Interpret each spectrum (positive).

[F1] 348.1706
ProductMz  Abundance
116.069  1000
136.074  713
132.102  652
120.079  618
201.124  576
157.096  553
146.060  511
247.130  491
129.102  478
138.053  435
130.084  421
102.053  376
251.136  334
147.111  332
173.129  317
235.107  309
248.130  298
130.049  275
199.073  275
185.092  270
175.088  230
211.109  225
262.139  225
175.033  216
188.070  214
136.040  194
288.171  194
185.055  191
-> By mass alone: 116.069 C5H10NO2+, 102.053 C4H8NO2+. It comes off at 132 s.

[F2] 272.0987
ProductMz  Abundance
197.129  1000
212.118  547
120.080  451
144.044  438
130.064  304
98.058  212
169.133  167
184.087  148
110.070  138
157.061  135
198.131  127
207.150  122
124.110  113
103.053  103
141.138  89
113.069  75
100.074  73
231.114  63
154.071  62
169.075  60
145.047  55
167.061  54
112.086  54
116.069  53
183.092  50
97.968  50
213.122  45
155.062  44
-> By mass alone: 116.069 C5H10NO2+. It comes off at 147 s.

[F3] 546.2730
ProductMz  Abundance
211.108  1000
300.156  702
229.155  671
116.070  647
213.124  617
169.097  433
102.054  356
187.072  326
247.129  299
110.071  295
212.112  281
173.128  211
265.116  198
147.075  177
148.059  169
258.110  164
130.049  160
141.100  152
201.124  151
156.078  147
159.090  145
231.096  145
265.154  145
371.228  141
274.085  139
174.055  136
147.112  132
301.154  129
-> C23H40N5O10+; most likely C23H39N5O10 as [M+H]+. No structure assigned. This scan alone may not settle the call. Confidence 0.92. It comes off at 212 s.
Peaks:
m/z 102.054 C4H8NO2+
m/z 110.071 C5H8N3+
m/z 116.070 C5H10NO2+
m/z 130.049 C5H8NO3+
m/z 141.100 C7H13N2O+
m/z 147.075 C5H11N2O3+
m/z 147.112 C6H15N2O2+
m/z 148.059 C5H10NO4+
m/z 159.090 C10H11N2+
m/z 169.097 C8H13N2O2+
m/z 173.128 C8H17N2O2+
m/z 174.055 C10H8NO2+
m/z 187.072 C7H11N2O4+
m/z 201.124 C9H17N2O3+
m/z 211.108 C10H15N2O3+
m/z 229.155 C11H21N2O3+
m/z 231.096 C9H15N2O5+
m/z 258.110 C15H16NO3+
m/z 265.116 C13H17N2O4+

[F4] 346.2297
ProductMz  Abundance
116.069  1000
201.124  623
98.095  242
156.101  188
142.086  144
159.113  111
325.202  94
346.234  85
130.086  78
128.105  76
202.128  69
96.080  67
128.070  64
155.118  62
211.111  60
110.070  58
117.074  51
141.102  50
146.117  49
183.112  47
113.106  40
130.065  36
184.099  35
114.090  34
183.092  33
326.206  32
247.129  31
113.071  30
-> By mass alone: 116.069 C5H10NO2+, 98.095 C6H12N+. It comes off at 220 s.

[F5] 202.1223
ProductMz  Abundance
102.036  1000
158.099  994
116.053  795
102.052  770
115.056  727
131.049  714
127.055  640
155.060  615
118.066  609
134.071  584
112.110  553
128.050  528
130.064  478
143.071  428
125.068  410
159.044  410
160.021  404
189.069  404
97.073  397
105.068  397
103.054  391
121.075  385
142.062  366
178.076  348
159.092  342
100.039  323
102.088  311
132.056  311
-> Tentative composition C13H16NO+. This scan alone may not settle the call. Some main peaks are unassigned, so the spectrum may be mixed. It comes off at 229 s.

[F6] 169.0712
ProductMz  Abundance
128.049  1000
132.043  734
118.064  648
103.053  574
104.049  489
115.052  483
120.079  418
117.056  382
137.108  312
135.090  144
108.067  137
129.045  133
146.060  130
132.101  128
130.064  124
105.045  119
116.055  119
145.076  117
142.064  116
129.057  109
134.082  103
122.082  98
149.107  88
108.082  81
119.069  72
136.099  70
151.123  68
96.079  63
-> Unknown. It comes off at 239 s.

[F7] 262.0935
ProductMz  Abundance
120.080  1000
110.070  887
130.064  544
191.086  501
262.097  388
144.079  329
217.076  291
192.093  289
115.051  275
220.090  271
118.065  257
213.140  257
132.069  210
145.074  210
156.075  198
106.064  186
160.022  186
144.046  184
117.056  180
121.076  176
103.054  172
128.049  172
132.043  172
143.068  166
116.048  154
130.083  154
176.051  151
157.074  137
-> Precursor loses C2H8NO4P to 121.076. It comes off at 272 s.

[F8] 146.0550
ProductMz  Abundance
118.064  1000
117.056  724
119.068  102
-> Tentative composition C7H9NNaO+. This scan alone may not settle the call. It comes off at 290 s.

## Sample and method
Species: Photorhabdus or Xenorhabdus
Instrument: impact
Preparation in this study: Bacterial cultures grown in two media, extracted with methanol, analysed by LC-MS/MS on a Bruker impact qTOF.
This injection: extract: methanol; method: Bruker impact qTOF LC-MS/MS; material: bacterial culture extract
Dataset: PhotoXeno Thai screen
